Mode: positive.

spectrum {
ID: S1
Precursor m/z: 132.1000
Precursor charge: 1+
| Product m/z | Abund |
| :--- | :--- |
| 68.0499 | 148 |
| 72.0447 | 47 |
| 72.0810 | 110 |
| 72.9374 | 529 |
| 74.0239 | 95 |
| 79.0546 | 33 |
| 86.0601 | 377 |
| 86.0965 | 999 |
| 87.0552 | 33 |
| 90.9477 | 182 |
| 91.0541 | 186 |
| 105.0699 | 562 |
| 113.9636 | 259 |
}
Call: Likely formula C6H13NO2 ([M+H]+, ion C6H14NO2+). Elutes at 145 s.

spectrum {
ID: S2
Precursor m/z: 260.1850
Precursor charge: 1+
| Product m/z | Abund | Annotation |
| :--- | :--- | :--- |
| 56.0499 | 108 | C3H6N+ |
| 74.0603 | 999 | C3H8NO+ |
| 84.0808 | 74 | C5H10N+ |
| 86.0965 | 58 | C5H12N+ |
| 120.0807 | 52 | C8H10N+ |
| 260.1830 | 111 | C13H26NO4+ precursor |
}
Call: Best ion formula, uncertain: C13H26NO4+. Estimated probability 0.63. Elutes at 147 s.

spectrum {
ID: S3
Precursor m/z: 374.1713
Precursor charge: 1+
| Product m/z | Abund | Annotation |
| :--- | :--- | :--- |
| 70.0656 | 116 | C4H8N+ |
| 72.0809 | 102 | C4H10N+ |
| 84.0809 | 359 | C5H10N+ |
| 85.0841 | 72 |  |
| 86.0966 | 430 | C5H12N+ |
| 116.0709 | 67 | C5H10NO2+ |
| 118.8555 | 53 |  |
| 120.0811 | 82 | C8H10N+ |
| 128.0705 | 999 | C6H10NO2+ |
| 129.1020 | 149 | C6H13N2O+ |
| 130.0867 | 143 | C6H12NO2+ |
| 142.0861 | 122 | C7H12NO2+ |
| 143.8279 | 54 |  |
| 144.8192 | 56 |  |
| 147.1652 | 56 |  |
| 188.1601 | 63 |  |
| 357.1441 | 82 | C19H21N2O5+ (loss of NH3) |
| 374.1729 | 288 | C19H24N3O5+ precursor |
}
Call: Best ion formula, uncertain: C19H24N3O5+. Estimated probability 0.73. Elutes at 148 s.

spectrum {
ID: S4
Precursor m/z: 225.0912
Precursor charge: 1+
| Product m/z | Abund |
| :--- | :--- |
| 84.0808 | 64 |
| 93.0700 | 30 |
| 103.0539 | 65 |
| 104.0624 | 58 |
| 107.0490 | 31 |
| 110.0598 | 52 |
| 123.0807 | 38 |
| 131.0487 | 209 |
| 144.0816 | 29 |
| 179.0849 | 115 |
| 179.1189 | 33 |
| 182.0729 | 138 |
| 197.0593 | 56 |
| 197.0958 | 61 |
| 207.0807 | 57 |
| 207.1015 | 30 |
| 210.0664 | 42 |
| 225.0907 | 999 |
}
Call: Precursor loses H2O to 207.0807, CO to 197.0958, C2H4 to 197.0593, CH2O2 to 179.0849. By mass alone: 107.0490 C7H7O+, 103.0539 C8H7+, 93.0700 C7H9+, 84.0808 C5H10N+. Elutes at 151 s.

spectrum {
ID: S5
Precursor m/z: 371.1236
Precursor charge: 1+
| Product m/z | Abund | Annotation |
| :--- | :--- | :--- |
| 70.0654 | 109 | C4H8N+ |
| 72.0811 | 74 | C4H10N+ |
| 84.0809 | 547 | C5H10N+ |
| 86.0966 | 270 | C5H12N+ |
| 95.0604 | 84 | C5H7N2+ |
| 110.0712 | 999 |  |
| 111.0744 | 77 |  |
| 130.0865 | 86 | C6H12NO2+ |
| 156.0768 | 271 |  |
| 238.7414 | 69 |  |
| 263.1176 | 76 | C17H15N2O+ |
| 307.1083 | 490 | C18H15N2O3+ (loss of CH2O2 + H2O) |
| 323.1032 | 325 | C18H15N2O4+ (loss of CH4O2) |
| 324.2277 | 251 |  |
| 325.2315 | 89 |  |
| 335.1013 | 73 | C19H15N2O4+ (loss of 2 H2O) |
| 353.1123 | 486 | C19H17N2O5+ (loss of H2O) |
| 371.1223 | 171 | C19H19N2O6+ precursor |
}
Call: Best ion formula, uncertain: C19H19N2O6+. This ion alone may not settle the call. Estimated probability 0.76. Elutes at 151 s.

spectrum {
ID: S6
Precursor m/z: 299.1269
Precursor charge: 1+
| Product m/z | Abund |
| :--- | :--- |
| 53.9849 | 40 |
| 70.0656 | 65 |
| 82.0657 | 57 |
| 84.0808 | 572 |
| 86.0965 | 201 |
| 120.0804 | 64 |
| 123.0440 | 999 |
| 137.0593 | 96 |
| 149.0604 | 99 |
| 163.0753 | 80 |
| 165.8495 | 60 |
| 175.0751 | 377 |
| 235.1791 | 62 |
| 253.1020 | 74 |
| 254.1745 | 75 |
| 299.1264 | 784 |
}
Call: By mass alone: 123.0440 C7H7O2+, 120.0804 C8H10N+, 86.0965 C5H12N+, 84.0808 C5H10N+, 82.0657 C5H8N+, 70.0656 C4H8N+. Elutes at 152 s.

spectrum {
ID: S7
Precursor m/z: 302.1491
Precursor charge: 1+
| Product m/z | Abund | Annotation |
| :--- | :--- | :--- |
| 70.0654 | 741 | C4H8N+ |
| 72.0809 | 63 | C4H10N+ |
| 84.0808 | 250 | C5H10N+ |
| 86.0965 | 79 | C5H12N+ |
| 114.0550 | 187 | C5H8NO2+ |
| 116.0706 | 238 | C5H10NO2+ |
| 121.0646 | 71 | C8H9O+ |
| 130.0648 | 86 | C9H8N+ |
| 132.0809 | 191 | C9H10N+ |
| 142.0857 | 82 | C7H12NO2+ |
| 144.0806 | 156 | C10H10N+ |
| 159.0918 | 999 | C10H11N2+ |
| 170.0598 | 228 | C11H8NO+ |
| 180.1026 | 53 | C10H14NO2+ |
| 188.0712 | 67 | C11H10NO2+ |
| 257.1265 | 49 |  |
| 285.1230 | 380 | C16H17N2O3+ (loss of NH3) |
| 302.1460 | 201 |  |
}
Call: Likely trp-pro, NC(Cc1c[nH]c2ccccc12)C(=O)N1CCCC1C(=O)O or a close isomer (C16H19N3O3, [M+H]+). Class: Carboxylic acids and derivatives. Estimated probability 0.75. Elutes at 152 s.
Structure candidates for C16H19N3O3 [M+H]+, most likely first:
- trp-pro, NC(Cc1c[nH]c2ccccc12)C(=O)N1CCCC1C(=O)O: 0.75
- none of these: 0.25

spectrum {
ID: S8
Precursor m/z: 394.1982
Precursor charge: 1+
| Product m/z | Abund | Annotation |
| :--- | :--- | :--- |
| 72.0811 | 999 | C4H10N+ |
| 84.0809 | 76 | C5H10N+ |
| 86.0967 | 60 | C5H12N+ |
| 102.0550 | 139 | C4H8NO2+ |
| 120.0809 | 166 | C8H10N+ |
| 166.0864 | 190 | C9H12NO2+ |
| 183.1131 | 57 | C9H15N2O2+ |
| 201.1233 | 600 | C9H17N2O3+ |
| 229.1183 | 358 | C10H17N2O4+ |
| 231.1136 | 80 | C13H15N2O2+ |
| 277.1180 | 159 | C14H17N2O4+ |
}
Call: Likely Val-Glu-Phe, CC(C)C(N)C(=O)NC(CCC(=O)O)C(=O)NC(Cc1ccccc1)C(=O)O or a close isomer (C19H27N3O6, [M+H]+). Class: Carboxylic acids and derivatives. Estimated probability 0.71. Elutes at 155 s.
Structure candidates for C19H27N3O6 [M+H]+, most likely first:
- Val-Glu-Phe, CC(C)C(N)C(=O)NC(CCC(=O)O)C(=O)NC(Cc1ccccc1)C(=O)O: 0.71
- none of these: 0.29

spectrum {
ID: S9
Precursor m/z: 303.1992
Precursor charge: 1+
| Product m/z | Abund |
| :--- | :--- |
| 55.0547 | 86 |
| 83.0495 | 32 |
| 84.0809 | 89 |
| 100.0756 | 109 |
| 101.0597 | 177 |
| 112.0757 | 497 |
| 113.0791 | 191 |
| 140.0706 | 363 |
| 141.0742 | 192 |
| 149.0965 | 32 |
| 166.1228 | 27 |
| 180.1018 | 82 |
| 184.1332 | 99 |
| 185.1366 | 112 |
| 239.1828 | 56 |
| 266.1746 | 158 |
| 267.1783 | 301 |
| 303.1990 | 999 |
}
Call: Best ion formula, uncertain: C15H28NO5+. What was isolated is the M+1 isotope of that ion. Estimated probability 0.74. Elutes at 157 s.

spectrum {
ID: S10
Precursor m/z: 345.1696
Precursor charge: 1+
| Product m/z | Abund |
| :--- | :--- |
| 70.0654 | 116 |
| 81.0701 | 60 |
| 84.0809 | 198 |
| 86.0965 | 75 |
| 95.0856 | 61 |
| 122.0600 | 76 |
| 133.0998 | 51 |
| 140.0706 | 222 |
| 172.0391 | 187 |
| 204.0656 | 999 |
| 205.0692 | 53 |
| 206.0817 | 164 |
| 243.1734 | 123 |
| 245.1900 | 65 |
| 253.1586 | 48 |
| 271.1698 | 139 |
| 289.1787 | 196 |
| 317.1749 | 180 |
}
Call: Precursor loses CO to 317.1749, C2H2O3 to 271.1698. By mass alone: 140.0706 C7H10NO2+, 122.0600 C7H8NO+, 95.0856 C7H11+, 86.0965 C5H12N+, 84.0809 C5H10N+, 81.0701 C6H9+, 70.0654 C4H8N+. Elutes at 158 s.

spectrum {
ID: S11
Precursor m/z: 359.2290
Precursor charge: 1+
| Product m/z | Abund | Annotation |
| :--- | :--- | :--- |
| 69.0702 | 33 |  |
| 70.0655 | 154 | C4H8N+ |
| 74.0604 | 48 | C3H8NO+ |
| 84.0808 | 127 | C5H10N+ |
| 86.0966 | 999 | C5H12N+ |
| 87.0556 | 56 | C3H7N2O+ |
| 129.1023 | 44 | C6H13N2O+ |
| 132.1022 | 32 |  |
| 141.1025 | 101 | C7H13N2O+ |
| 155.1179 | 164 | C8H15N2O+ |
| 183.1128 | 147 | C9H15N2O2+ |
| 200.1392 | 579 | C9H18N3O2+ |
| 211.1084 | 39 |  |
| 212.0926 | 32 |  |
| 213.1236 | 36 |  |
| 228.1342 | 165 | C10H18N3O3+ |
| 229.1189 | 34 |  |
| 246.1451 | 58 | C10H20N3O4+ |
}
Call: Tentatively Leu-Asn-Ile, CCC(C)C(NC(=O)C(CC(N)=O)NC(=O)C(N)CC(C)C)C(=O)O or a related isomer (C16H30N4O5, [M+H]+). Estimated probability 0.51. Elutes at 158 s.
Structure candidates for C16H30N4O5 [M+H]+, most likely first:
- Leu-Asn-Ile, CCC(C)C(NC(=O)C(CC(N)=O)NC(=O)C(N)CC(C)C)C(=O)O: 0.17
- Ile-Asn-Ile, CCC(C)C(N)C(=O)NC(CC(N)=O)C(=O)NC(C(=O)O)C(C)CC: 0.12
- Ile-Asn-Leu, CCC(C)C(N)C(=O)NC(CC(N)=O)C(=O)NC(CC(C)C)C(=O)O: 0.07
- Leu-Asn-Leu, CC(C)CC(N)C(=O)NC(CC(N)=O)C(=O)NC(CC(C)C)C(=O)O: 0.06
- none of these: 0.58

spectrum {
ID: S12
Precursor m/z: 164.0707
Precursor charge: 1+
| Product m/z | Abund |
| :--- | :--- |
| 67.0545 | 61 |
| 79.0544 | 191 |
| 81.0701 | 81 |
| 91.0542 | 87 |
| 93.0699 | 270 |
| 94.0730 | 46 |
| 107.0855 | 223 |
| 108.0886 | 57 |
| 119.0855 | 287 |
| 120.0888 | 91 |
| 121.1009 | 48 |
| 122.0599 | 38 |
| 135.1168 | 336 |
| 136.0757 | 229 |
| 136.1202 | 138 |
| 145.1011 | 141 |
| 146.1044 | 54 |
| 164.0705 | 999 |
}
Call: Best ion formula, uncertain: C9H10NO2+. A better scan would help confirm this. Elutes at 160 s.

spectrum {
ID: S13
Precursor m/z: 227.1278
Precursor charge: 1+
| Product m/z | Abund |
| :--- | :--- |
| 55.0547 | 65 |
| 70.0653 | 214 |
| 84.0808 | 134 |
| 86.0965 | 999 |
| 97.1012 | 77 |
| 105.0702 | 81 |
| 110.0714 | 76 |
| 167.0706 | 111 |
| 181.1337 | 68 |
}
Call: By mass alone: 167.0706 C9H11O3+, 110.0714 C5H8N3+, 105.0702 C8H9+, 97.1012 C7H13+, 86.0965 C5H12N+, 84.0808 C5H10N+, 70.0653 C4H8N+, 55.0547 C4H7+. Elutes at 163 s.

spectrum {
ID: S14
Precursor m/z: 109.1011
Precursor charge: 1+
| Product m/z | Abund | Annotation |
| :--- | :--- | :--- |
| 53.0392 | 59 | C4H5+ (loss of C4H8) |
| 55.0548 | 64 | C4H7+ (loss of C4H6) |
| 56.9652 | 31 |  |
| 67.0546 | 917 | C5H7+ (loss of C3H6) |
| 79.0544 | 132 | C6H7+ (loss of C2H6) |
| 81.0336 | 999 |  |
| 81.0700 | 407 | C6H9+ (loss of C2H4) |
| 82.0370 | 31 |  |
| 83.0604 | 72 |  |
| 87.0042 | 32 |  |
| 91.0544 | 46 |  |
| 93.0447 | 48 |  |
| 107.0853 | 37 |  |
| 109.1012 | 847 | C8H13+ precursor |
}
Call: The ion is C8H13+. Estimated probability 1.00. Elutes at 165 s.

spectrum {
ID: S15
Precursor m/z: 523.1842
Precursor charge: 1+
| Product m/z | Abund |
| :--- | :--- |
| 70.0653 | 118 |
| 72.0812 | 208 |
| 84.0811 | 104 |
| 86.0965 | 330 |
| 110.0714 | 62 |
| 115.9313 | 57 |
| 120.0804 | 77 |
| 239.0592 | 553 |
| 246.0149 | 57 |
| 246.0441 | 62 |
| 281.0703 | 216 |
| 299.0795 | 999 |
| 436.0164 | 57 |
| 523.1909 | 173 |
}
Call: By mass alone: 120.0804 C8H10N+, 110.0714 C5H8N3+, 86.0965 C5H12N+, 84.0811 C5H10N+, 72.0812 C4H10N+, 70.0653 C4H8N+. Elutes at 166 s.

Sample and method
Species: Mus musculus
Instrument: Q Exactive
Study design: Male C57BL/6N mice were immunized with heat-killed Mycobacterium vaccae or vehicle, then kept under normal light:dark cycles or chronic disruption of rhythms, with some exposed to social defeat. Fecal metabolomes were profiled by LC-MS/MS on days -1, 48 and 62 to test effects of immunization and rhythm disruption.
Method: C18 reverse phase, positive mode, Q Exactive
Latitude and longitude as deposited: 40.10 N, 107.25 W
Setting: normal light:dark cycle
Social defeat: SD
Treatment: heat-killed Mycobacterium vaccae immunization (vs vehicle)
Material: feces
Strain: C57BL/6N
Time: day 62
Title: ONR Primary - Stool
Keywords: GNPS, stool, sleep, metabolomics
Repository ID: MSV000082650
